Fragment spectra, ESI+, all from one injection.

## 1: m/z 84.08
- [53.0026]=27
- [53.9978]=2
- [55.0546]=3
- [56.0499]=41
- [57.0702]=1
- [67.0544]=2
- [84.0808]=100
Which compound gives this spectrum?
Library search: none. Formula: undetermined. Low-mass fragments fit 56.0499 C3H6N+, 55.0546 C4H7+. Eluted at 28.0 min.

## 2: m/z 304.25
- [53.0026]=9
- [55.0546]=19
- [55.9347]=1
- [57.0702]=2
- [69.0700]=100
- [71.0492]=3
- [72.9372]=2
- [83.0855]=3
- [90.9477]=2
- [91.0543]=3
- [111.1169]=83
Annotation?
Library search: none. Formula: undetermined. Low-mass fragments fit 111.1169 C8H15+, 69.0700 C5H9+, 55.0546 C4H7+. Eluted at 28.1 min.

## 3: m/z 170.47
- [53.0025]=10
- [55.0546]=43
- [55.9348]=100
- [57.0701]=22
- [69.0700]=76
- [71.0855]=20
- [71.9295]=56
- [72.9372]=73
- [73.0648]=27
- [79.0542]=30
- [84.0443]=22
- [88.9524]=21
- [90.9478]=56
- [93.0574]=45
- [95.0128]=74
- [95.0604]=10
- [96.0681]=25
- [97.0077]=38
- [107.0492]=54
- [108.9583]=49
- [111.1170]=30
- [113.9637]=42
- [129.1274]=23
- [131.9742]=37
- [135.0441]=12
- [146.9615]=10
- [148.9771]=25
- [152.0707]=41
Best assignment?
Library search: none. Formula: undetermined. Eluted at 28.0 min.

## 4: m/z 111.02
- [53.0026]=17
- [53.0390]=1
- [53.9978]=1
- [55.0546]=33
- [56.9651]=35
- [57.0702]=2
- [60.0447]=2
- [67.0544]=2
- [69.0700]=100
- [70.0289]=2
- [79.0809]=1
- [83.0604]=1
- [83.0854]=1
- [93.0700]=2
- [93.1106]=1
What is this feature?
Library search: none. Formula: undetermined. Eluted at 28.0 min.

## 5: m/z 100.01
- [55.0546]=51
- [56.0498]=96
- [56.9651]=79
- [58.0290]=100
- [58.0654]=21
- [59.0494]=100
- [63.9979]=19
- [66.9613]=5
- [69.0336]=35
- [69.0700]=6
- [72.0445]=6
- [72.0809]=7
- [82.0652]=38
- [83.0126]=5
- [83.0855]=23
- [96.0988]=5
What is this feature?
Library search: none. Formula: undetermined. Eluted at 28.0 min.

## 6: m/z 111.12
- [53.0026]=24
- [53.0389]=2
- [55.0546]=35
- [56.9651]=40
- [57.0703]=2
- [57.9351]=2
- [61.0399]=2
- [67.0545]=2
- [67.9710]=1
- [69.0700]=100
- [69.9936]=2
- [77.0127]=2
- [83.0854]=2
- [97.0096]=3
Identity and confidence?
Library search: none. Formula: undetermined. Eluted at 28.1 min.

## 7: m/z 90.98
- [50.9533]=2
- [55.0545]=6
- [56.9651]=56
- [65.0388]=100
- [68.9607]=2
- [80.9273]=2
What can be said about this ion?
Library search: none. Formula: undetermined. Eluted at 28.0 min.

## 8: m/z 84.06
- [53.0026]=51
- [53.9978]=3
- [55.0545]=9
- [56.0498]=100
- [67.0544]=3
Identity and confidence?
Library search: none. Formula: undetermined. Eluted at 28.0 min.

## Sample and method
MS platform: Q Exactive
Sample: method: MS/MS fragmentation, positive mode; material: metabolite standard mixture 3 (sugars, organic acids, phosphates, nucleotides); run type: standard
Title: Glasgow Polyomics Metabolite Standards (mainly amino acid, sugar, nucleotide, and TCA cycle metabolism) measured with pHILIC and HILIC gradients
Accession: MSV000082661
